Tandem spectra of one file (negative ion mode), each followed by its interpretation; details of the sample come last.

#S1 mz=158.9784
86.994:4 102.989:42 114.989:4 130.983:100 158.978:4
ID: Likely magnesium adduct ion: MgC3H3O6-.

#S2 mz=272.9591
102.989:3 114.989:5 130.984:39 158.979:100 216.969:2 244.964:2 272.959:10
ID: Likely inorganic or metal-containing ion.

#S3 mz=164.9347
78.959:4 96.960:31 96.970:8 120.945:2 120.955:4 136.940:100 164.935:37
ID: Likely inorganic or metal-containing ion.

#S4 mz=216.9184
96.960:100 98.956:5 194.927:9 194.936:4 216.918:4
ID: Likely inorganic or metal-containing ion.

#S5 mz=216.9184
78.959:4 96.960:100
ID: Likely inorganic or metal-containing ion. This scan alone may not settle the call.

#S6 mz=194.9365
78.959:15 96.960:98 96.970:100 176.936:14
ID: Likely inorganic or metal-containing ion.

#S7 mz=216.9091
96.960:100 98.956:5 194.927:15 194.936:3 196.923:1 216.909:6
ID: Likely inorganic or metal-containing ion.

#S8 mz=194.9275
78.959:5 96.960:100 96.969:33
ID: Likely inorganic or metal-containing ion.

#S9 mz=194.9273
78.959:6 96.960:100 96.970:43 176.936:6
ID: Likely inorganic or metal-containing ion.

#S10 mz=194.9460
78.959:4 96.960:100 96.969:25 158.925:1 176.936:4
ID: Likely inorganic or metal-containing ion.

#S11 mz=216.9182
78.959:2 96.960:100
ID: Likely inorganic or metal-containing ion. This scan alone may not settle the call.

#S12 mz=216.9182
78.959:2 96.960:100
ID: Likely inorganic or metal-containing ion. This scan alone may not settle the call.

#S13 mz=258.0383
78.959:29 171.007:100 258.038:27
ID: Tentatively glycero-3-phosphoserine, NC(COP(=O)(O)OCC(O)CO)C(=O)O (C6H14NO8P, [M-H]-).
Annotated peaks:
- 78.959: O3P-
- 171.007: C3H8O6P-
- 258.038: C6H13NO8P- (precursor)
Chance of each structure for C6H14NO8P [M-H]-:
- glycero-3-phosphoserine, NC(COP(=O)(O)OCC(O)CO)C(=O)O 0.64
- NC(COP(=O)(O)OC(CO)CO)C(=O)O 0.05
- something else 0.31

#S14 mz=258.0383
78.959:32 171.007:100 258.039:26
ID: Tentatively glycero-3-phosphoserine, NC(COP(=O)(O)OCC(O)CO)C(=O)O (C6H14NO8P, [M-H]-). Likely class: Glycerophospholipids.
Annotated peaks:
- 78.959: O3P-
- 171.007: C3H8O6P-
- 258.039: C6H13NO8P- (precursor)
Chance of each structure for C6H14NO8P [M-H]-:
- glycero-3-phosphoserine, NC(COP(=O)(O)OCC(O)CO)C(=O)O 0.64
- NC(COP(=O)(O)OC(CO)CO)C(=O)O 0.05
- something else 0.31

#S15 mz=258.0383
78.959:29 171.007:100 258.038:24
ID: Tentatively glycero-3-phosphoserine, NC(COP(=O)(O)OCC(O)CO)C(=O)O (C6H14NO8P, [M-H]-).
Annotated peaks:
- 78.959: O3P-
- 171.007: C3H8O6P-
- 258.038: C6H13NO8P- (precursor)
Chance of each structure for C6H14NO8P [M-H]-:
- glycero-3-phosphoserine, NC(COP(=O)(O)OCC(O)CO)C(=O)O 0.64
- NC(COP(=O)(O)OC(CO)CO)C(=O)O 0.05
- something else 0.31

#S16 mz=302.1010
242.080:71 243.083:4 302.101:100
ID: C9H21NO8P-; most likely C7H18NO6P as [M+CH3COO]-. No structure assigned. This ion alone may not settle the call.
Annotated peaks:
- 242.080: C7H17NO6P-
- 302.101: C9H21NO8P- (precursor)

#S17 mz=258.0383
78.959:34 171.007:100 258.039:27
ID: Tentatively glycero-3-phosphoserine, NC(COP(=O)(O)OCC(O)CO)C(=O)O (C6H14NO8P, [M-H]-).
Annotated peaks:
- 78.959: O3P-
- 171.007: C3H8O6P-
- 258.039: C6H13NO8P- (precursor)
Chance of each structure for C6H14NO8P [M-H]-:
- glycero-3-phosphoserine, NC(COP(=O)(O)OCC(O)CO)C(=O)O 0.64
- NC(COP(=O)(O)OC(CO)CO)C(=O)O 0.05
- something else 0.31

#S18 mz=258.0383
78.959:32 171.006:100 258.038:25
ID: Tentatively glycero-3-phosphoserine, NC(COP(=O)(O)OCC(O)CO)C(=O)O (C6H14NO8P, [M-H]-).
Annotated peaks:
- 78.959: O3P-
- 171.006: C3H8O6P-
- 258.038: C6H13NO8P- (precursor)
Chance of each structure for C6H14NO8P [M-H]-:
- glycero-3-phosphoserine, NC(COP(=O)(O)OCC(O)CO)C(=O)O 0.64
- NC(COP(=O)(O)OC(CO)CO)C(=O)O 0.05
- something else 0.31

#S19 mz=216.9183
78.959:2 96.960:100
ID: Likely inorganic or metal-containing ion. This scan alone may not settle the call.

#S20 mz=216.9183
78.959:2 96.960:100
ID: Likely inorganic or metal-containing ion. This scan alone may not settle the call.

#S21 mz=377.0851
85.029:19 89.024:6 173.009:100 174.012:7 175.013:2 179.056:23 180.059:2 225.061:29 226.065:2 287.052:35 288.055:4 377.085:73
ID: No confident formula. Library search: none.

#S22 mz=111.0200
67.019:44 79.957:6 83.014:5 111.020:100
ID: C4H3N2O2-; most likely C4H4N2O2 as [M-H]-. No structure assigned.

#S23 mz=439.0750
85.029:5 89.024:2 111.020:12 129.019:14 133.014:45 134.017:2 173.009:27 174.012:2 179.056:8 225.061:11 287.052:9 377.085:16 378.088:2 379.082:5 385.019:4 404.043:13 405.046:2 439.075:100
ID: No confident formula. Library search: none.

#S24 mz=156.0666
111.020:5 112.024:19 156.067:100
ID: The ion is C7H10NO3-. This ion alone may not settle the call.

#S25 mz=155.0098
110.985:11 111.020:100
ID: [M-H]- of C5H4N2O4, probably Orotic acid, O=C(O)c1cc(O)nc(O)n1.
Annotated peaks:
- 111.020: C4H3N2O2-
Chance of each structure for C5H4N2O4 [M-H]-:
- Orotic acid, O=C(O)c1cc(O)nc(O)n1 0.82
- something else 0.18
